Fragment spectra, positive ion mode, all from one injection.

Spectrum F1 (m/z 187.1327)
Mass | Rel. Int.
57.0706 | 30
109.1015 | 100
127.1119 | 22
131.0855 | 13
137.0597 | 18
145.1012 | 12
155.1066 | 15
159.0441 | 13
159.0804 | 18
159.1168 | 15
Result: C10H19O3+; most likely C10H18O3 as [M+H]+. No structure assigned. Confidence 0.86. It comes off at 415 s.

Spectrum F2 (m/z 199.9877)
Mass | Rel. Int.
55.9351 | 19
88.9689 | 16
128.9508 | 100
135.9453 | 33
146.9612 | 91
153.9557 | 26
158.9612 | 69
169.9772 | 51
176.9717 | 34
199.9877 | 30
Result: Reads as inorganic or metal-containing ion. Confidence 0.80. It comes off at 418 s.

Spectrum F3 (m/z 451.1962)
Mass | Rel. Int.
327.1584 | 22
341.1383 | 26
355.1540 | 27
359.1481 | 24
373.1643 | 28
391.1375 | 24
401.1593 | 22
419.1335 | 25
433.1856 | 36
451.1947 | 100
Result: Best ion formula, uncertain: C23H31O9+. Confidence 0.89. It comes off at 419 s.

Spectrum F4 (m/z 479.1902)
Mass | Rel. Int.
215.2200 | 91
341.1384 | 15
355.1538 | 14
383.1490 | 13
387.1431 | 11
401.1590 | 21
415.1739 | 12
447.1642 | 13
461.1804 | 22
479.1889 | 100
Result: Mass differences fit H2O to 461.1804, CH4O to 447.1642. It comes off at 420 s.

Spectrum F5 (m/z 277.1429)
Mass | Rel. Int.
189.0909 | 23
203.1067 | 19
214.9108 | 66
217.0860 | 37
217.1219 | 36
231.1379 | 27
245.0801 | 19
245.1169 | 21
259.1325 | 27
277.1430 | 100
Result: The ion is C16H21O4+. Confidence 1.00. It comes off at 421 s.

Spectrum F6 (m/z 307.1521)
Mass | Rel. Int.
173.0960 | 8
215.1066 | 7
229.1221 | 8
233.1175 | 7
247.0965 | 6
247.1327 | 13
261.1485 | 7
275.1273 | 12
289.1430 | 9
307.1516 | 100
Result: Mass differences fit H2O to 289.1430, CH4O to 275.1273, CH2O2 to 261.1485, C2H4O2 to 247.1327. Low-mass fragments fit 173.0960 C12H13O+. It comes off at 427 s.

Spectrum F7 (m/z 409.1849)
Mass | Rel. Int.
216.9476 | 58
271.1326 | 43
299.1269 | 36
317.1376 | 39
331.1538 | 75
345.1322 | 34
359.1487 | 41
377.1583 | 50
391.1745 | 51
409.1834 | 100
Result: Mass differences fit H2O to 391.1745. It comes off at 429 s.

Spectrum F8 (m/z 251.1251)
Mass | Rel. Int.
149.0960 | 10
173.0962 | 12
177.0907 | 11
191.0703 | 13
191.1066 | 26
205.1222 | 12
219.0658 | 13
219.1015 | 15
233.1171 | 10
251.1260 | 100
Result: C12H20NaO4+; most likely C12H20O4 as [M+Na]+. No structure assigned. Confidence 0.86. It comes off at 432 s.

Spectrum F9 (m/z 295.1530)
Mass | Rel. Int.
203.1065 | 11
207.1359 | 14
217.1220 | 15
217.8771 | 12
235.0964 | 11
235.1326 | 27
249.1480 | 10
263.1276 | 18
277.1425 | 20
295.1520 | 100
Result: Mass differences fit H2O to 277.1425, CH4O to 263.1276, CH2O2 to 249.1480, C2H4O2 to 235.1326. It comes off at 432 s.

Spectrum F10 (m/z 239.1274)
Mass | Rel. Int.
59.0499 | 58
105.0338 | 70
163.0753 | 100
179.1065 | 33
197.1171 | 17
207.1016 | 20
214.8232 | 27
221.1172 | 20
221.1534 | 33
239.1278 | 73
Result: C13H19O4+; most likely C13H18O4 as [M+H]+. No structure assigned. Class: Benzene and substituted derivatives. Confidence 0.85. It comes off at 433 s.

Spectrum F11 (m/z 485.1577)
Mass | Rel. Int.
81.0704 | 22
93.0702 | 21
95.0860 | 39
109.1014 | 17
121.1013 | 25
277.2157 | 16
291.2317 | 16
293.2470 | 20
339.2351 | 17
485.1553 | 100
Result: Low-mass fragments fit 121.1013 C9H13+, 109.1014 C8H13+, 95.0860 C7H11+, 93.0702 C7H9+, 81.0704 C6H9+. It comes off at 433 s.

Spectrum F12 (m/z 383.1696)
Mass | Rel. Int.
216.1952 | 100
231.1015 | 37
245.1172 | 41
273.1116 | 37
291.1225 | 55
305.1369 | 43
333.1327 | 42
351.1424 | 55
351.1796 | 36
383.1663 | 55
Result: Not annotated. It comes off at 436 s.

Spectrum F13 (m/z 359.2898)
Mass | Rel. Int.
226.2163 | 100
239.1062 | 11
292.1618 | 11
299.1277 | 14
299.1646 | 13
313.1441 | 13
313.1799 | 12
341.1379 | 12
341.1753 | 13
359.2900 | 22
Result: C19H39N2O4+; most likely C19H38N2O4 as [M+H]+. No structure assigned. It comes off at 437 s.

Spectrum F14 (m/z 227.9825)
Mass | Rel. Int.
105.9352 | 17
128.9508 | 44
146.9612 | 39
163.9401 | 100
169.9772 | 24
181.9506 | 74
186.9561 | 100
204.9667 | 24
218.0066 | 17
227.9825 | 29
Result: Reads as inorganic or metal-containing ion. Confidence 0.80. It comes off at 439 s.

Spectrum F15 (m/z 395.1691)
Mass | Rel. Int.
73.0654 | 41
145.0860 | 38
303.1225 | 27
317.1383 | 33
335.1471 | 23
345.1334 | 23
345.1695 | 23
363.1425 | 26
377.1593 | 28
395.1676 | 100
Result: Mass differences fit H2O to 377.1593. Low-mass fragments fit 145.0860 C7H13O3+. It comes off at 440 s.

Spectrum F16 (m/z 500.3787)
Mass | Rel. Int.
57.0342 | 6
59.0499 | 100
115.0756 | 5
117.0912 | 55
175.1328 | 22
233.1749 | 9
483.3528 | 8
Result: Likely PPG (8), CC(O)COC(C)COC(C)COC(C)COC(C)COC(C)COC(C)COC(C)CO (C24H50O9, [M+NH4]+). Class: Organooxygen compounds. Confidence 0.71. It comes off at 440 s.
Possible structures for C24H50O9 [M+NH4]+ (probability): 0.71 PPG (8), CC(O)COC(C)COC(C)COC(C)COC(C)COC(C)COC(C)COC(C)CO; 0.06 CC(O)COC(C)COC(C)COC(C)COCC(C)OCC(C)OCC(C)OCC(C)O; 0.23 something else

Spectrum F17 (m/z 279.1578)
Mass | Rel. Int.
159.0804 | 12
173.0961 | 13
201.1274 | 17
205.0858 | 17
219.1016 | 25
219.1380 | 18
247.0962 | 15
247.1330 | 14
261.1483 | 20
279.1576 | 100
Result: Mass differences fit H2O to 261.1483, CH4O to 247.1330, C2H4O2 to 219.1380. Low-mass fragments fit 159.0804 C11H11O+. It comes off at 441 s.

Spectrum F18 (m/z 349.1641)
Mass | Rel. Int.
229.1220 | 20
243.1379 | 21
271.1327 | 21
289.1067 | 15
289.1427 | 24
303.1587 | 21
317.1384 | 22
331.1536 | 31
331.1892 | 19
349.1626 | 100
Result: Mass differences fit H2O to 331.1536, CH4O to 317.1384, CH2O2 to 303.1587, C2H4O2 to 289.1427. It comes off at 441 s.

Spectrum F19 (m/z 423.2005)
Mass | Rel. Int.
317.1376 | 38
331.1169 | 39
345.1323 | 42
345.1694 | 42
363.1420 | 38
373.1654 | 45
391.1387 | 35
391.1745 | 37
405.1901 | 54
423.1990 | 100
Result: Best ion formula, uncertain: C22H31O8+. It comes off at 442 s.

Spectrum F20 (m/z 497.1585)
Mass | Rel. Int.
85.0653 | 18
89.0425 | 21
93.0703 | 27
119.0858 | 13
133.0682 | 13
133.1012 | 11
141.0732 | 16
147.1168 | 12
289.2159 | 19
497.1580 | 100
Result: Ranked ion formulas (unconfirmed): C22H29N2O9S+ (92% of fragment height). Top candidate: [M+H]+ of C22H28N2O9S. Low-mass fragments fit 147.1168 C11H15+, 133.1012 C10H13+, 119.0858 C9H11+, 93.0703 C7H9+, 85.0653 C5H9O+. It comes off at 443 s.

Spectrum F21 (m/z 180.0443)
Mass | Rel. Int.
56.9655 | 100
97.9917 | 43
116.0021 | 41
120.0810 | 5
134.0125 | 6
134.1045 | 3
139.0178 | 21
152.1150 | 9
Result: Likely calcium adduct ion: CaC6H10N3O+. Confidence 0.90. It comes off at 444 s.

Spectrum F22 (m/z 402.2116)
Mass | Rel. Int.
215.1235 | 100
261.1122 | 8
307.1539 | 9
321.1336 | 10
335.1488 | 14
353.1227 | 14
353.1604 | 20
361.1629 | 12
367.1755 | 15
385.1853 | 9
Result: The ion is C19H32NO8+. A better scan would help confirm this. Some main peaks are unassigned, so the spectrum may be mixed. It comes off at 445 s.

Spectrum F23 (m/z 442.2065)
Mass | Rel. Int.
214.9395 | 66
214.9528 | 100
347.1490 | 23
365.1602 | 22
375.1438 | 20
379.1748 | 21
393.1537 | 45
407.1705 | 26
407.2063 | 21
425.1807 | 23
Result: C21H32NO9+; most likely C21H28O9 as [M+NH4]+. No structure assigned. It comes off at 445 s.

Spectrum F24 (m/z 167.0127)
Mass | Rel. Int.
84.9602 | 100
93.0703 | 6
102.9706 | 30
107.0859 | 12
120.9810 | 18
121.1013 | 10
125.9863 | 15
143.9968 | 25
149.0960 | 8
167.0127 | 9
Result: Reads as inorganic or metal-containing ion. Confidence 0.80. It comes off at 450 s.

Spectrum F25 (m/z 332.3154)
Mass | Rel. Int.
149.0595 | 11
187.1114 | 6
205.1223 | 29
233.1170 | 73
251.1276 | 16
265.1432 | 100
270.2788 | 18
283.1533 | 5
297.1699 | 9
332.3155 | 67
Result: The ion is C19H42NO3+. A better scan would help confirm this. Some main peaks are unassigned, so the spectrum may be mixed. It comes off at 451 s.

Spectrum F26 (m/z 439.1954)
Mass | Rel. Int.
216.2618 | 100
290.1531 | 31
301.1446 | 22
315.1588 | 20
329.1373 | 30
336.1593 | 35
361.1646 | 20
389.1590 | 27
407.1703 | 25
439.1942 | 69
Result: Mass differences fit CH4O to 407.1703. It comes off at 452 s.

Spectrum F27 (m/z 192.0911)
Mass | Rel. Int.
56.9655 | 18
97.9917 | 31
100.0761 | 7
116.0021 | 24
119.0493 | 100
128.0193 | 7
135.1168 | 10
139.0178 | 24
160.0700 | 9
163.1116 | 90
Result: Low-mass fragments fit 100.0761 C5H10NO+. It comes off at 453 s.

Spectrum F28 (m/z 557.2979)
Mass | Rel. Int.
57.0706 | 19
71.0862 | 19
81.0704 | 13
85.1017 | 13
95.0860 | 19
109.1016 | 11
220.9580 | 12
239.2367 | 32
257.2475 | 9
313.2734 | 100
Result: Probably SQMG 16:0, C25H48O11S, as [M+H]+. Confidence 0.70. It comes off at 454 s.

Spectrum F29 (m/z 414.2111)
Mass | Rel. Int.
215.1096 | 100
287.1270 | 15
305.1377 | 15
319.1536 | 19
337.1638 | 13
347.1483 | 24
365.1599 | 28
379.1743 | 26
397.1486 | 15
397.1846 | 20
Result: C20H32NO8+; most likely C20H28O8 as [M+NH4]+. No structure assigned. It comes off at 455 s.

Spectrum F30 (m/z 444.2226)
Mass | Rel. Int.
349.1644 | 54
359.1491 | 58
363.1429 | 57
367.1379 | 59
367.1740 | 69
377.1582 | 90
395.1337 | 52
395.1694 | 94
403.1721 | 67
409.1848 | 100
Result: The ion is C21H34NO9+. It comes off at 455 s.

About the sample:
Source given for the study: environmental samples
Run details: extract: PPL solid-phase extraction; method: laboratory 8; material: algae extract 15% in marine DOM
Title: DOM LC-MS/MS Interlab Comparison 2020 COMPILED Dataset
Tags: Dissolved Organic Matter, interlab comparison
